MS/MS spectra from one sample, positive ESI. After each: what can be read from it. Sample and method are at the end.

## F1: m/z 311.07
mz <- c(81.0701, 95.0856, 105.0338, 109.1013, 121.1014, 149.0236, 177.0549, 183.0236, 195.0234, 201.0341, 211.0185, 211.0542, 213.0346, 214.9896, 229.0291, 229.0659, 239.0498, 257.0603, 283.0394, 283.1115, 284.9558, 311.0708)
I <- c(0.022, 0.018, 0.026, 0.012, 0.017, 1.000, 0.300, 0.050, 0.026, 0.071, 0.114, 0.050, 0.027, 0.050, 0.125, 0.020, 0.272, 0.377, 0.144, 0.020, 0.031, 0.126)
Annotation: Reads as calcium adduct ion (CaC15H15N2O3+). Retention time: 9.1 min.

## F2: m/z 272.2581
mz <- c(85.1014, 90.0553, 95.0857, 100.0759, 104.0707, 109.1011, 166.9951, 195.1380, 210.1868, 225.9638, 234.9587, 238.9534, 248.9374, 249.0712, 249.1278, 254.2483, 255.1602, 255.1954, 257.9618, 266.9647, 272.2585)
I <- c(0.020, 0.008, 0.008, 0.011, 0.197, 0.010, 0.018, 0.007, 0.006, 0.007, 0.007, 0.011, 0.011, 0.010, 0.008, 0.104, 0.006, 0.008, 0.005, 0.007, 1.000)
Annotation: By mass alone: 104.0707 C4H10NO2+, 85.1014 C6H13+. Formula: undetermined. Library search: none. Retention time: 9.1 min.

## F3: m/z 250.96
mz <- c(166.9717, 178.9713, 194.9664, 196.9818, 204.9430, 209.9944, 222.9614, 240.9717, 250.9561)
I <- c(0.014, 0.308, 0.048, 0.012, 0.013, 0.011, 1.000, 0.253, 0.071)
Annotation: Reads as inorganic or metal-containing ion. Retention time: 9.1 min.

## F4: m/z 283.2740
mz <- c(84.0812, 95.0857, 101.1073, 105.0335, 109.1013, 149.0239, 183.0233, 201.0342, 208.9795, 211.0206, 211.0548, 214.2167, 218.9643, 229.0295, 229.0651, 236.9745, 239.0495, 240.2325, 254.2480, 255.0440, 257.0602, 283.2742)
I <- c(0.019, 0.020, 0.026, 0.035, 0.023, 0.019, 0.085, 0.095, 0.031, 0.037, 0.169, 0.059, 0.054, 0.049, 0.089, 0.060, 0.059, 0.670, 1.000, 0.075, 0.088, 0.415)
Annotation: Formula: undetermined. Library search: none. Retention time: 9.1 min.

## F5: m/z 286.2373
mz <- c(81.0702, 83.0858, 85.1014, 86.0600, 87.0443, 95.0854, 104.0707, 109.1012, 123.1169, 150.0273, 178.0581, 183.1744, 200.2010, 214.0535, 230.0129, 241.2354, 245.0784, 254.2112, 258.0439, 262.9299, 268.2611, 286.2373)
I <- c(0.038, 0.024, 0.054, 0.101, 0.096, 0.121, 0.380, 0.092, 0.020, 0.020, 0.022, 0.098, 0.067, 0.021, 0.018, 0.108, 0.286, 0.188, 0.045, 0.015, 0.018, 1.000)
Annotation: By mass alone: 123.1169 C9H15+, 109.1012 C8H13+, 104.0707 C4H10NO2+, 95.0854 C7H11+, 87.0443 C4H7O2+, 86.0600 C4H8NO+, 85.1014 C6H13+, 83.0858 C6H11+, 81.0702 C6H9+. Formula: undetermined. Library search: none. Retention time: 9.1 min.

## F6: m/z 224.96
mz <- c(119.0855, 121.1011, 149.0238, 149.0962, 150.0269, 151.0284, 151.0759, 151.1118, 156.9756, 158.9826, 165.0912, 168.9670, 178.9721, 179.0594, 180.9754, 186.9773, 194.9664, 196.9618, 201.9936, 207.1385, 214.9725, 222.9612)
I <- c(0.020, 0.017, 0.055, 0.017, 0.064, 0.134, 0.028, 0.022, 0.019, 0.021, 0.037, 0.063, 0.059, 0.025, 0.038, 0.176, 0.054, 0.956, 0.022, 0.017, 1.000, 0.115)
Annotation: Reads as inorganic or metal-containing ion. Retention time: 9.2 min.

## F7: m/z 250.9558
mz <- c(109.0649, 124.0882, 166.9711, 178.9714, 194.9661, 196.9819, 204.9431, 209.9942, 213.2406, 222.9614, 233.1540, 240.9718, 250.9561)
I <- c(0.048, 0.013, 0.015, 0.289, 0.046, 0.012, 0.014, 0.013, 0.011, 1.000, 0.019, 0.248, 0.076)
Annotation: Reads as inorganic or metal-containing ion. Retention time: 9.2 min.

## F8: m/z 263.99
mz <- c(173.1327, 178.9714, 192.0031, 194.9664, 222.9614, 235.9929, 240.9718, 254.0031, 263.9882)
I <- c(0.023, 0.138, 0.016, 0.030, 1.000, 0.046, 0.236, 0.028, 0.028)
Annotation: Reads as inorganic or metal-containing ion. Retention time: 9.3 min.

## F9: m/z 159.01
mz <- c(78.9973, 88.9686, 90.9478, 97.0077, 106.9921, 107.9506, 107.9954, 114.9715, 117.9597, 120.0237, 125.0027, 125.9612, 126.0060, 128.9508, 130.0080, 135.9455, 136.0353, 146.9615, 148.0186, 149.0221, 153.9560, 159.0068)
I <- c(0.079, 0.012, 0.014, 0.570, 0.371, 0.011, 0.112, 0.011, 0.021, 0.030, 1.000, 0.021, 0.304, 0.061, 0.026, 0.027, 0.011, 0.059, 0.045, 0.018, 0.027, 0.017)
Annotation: Reads as calcium adduct ion (CaC6H5N3+). Retention time: 9.3 min.

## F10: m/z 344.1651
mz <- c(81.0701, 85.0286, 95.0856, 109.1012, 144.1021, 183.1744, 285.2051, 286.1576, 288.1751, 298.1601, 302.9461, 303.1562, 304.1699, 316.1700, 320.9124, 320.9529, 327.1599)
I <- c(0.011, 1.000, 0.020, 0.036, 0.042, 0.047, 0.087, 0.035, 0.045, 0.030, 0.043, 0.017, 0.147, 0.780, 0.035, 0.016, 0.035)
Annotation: By mass alone: 85.0286 C4H5O2+. Formula: undetermined. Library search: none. Retention time: 9.4 min.

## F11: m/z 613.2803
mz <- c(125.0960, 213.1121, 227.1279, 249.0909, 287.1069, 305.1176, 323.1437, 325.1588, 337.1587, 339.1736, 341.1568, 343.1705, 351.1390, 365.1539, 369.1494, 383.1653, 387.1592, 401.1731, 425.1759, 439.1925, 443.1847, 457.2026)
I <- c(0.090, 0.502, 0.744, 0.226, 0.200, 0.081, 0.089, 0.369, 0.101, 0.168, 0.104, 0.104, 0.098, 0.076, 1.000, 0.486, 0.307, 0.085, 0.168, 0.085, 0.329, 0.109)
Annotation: Formula: undetermined. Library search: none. Retention time: 9.4 min.

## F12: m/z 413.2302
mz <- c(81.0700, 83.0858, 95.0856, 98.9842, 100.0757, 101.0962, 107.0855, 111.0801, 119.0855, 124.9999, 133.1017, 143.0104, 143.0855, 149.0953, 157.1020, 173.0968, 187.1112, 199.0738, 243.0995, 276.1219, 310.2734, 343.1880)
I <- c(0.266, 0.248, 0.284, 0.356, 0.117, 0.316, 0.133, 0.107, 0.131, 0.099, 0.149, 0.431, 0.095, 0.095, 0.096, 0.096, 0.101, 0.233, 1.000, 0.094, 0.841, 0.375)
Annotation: By mass alone: 157.1020 C12H13+, 143.0855 C11H11+, 133.1017 C10H13+, 119.0855 C9H11+, 107.0855 C8H11+, 95.0856 C7H11+, 83.0858 C6H11+, 81.0700 C6H9+. Formula: undetermined. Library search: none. Retention time: 9.4 min.

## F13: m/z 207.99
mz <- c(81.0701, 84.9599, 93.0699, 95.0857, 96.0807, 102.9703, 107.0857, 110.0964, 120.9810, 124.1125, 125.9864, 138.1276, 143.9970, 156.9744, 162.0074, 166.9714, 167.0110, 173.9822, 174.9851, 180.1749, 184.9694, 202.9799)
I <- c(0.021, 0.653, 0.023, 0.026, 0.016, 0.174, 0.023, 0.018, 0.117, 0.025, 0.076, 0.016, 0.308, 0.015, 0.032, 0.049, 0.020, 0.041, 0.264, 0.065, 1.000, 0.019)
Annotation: Reads as inorganic or metal-containing ion. Retention time: 9.5 min.

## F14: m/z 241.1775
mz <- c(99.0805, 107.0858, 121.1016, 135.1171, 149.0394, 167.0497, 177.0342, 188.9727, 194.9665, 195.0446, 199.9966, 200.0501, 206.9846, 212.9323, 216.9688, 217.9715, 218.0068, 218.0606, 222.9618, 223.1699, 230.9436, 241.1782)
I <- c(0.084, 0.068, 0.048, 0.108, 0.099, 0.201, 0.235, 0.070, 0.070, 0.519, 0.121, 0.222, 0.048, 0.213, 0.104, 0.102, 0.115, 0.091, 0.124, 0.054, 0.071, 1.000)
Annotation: Formula: undetermined. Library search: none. Retention time: 9.5 min.

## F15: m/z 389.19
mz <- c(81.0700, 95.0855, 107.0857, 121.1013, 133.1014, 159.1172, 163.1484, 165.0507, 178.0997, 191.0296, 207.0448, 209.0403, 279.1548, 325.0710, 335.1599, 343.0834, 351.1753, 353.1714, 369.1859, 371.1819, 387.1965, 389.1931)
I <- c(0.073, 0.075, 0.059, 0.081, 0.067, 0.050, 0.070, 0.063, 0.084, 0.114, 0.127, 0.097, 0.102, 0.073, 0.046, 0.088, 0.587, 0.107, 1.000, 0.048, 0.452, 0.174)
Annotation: By mass alone: 163.1484 C12H19+, 133.1014 C10H13+, 121.1013 C9H13+, 107.0857 C8H11+, 95.0855 C7H11+, 81.0700 C6H9+. Formula: undetermined. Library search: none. Retention time: 9.6 min.

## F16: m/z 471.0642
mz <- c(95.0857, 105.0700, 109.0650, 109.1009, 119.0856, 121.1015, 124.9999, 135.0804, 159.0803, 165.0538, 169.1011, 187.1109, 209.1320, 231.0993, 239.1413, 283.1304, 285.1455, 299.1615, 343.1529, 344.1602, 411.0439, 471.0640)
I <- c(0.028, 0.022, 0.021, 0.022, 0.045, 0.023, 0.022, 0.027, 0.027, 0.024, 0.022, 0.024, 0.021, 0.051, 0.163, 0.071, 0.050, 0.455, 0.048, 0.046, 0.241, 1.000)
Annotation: By mass alone: 121.1015 C9H13+, 119.0856 C9H11+, 95.0857 C7H11+. Formula: undetermined. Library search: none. Retention time: 9.6 min.

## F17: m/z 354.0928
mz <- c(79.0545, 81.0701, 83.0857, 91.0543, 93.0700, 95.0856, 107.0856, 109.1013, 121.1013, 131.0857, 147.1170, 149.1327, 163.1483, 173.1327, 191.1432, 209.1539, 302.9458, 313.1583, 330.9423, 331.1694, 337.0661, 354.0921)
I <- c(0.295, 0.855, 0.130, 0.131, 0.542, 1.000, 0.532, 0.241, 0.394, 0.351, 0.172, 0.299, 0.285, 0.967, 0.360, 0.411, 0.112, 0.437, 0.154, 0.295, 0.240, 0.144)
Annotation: By mass alone: 149.1327 C11H17+, 147.1170 C11H15+, 131.0857 C10H11+, 121.1013 C9H13+, 109.1013 C8H13+, 107.0856 C8H11+, 95.0856 C7H11+, 93.0700 C7H9+, 91.0543 C7H7+, 83.0857 C6H11+, 81.0701 C6H9+, 79.0545 C6H7+. Formula: undetermined. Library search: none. Retention time: 9.6 min.

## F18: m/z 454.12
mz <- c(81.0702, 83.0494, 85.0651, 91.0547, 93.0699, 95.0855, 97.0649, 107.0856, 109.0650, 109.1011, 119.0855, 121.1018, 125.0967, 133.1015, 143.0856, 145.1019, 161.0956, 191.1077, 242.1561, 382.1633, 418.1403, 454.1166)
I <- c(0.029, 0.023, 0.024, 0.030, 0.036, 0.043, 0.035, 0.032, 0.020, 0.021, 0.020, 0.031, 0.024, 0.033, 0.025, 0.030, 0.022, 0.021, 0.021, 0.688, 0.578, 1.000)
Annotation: By mass alone: 95.0855 C7H11+, 93.0699 C7H9+. Formula: undetermined. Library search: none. Retention time: 9.7 min.

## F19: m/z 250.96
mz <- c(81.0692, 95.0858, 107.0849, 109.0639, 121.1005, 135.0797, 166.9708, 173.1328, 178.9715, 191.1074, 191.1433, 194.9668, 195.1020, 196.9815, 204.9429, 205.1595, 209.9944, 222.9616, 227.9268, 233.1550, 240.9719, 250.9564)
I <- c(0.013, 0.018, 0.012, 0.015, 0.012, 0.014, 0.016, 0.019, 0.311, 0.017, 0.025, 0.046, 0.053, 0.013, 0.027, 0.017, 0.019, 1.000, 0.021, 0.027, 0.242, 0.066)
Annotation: Reads as inorganic or metal-containing ion. Retention time: 9.8 min.

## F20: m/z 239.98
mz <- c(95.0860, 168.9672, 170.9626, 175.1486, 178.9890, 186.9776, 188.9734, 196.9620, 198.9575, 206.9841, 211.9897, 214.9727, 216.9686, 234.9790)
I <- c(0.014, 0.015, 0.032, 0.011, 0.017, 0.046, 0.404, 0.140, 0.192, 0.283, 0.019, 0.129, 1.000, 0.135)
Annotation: Reads as inorganic or metal-containing ion. Retention time: 9.8 min.

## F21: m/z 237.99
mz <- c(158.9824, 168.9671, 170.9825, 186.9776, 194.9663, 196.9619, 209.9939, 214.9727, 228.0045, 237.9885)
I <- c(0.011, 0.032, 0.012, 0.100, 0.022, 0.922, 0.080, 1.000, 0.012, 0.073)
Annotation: Reads as inorganic or metal-containing ion. Retention time: 9.8 min.

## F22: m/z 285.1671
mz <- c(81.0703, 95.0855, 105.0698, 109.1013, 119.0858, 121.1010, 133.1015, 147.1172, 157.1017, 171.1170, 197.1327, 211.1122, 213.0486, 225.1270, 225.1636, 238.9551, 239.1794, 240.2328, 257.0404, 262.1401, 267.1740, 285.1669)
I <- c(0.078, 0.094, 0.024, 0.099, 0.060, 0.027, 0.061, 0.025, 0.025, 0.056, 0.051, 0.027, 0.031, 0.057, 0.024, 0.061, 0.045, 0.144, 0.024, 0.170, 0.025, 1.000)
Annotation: By mass alone: 171.1170 C13H15+, 157.1017 C12H13+, 147.1172 C11H15+, 133.1015 C10H13+, 121.1010 C9H13+, 119.0858 C9H11+, 109.1013 C8H13+, 105.0698 C8H9+, 95.0855 C7H11+, 81.0703 C6H9+. Formula: undetermined. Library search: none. Retention time: 9.8 min.

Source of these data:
Study organism: Pseudonitzschia
Mass spectrometer: Q-Exactive
This injection: setting: coastal seawater site; material: coastal seawater dissolved organic matter; extract: unfiltered
Study: Pseudonitzschia Metabolomes
Keywords: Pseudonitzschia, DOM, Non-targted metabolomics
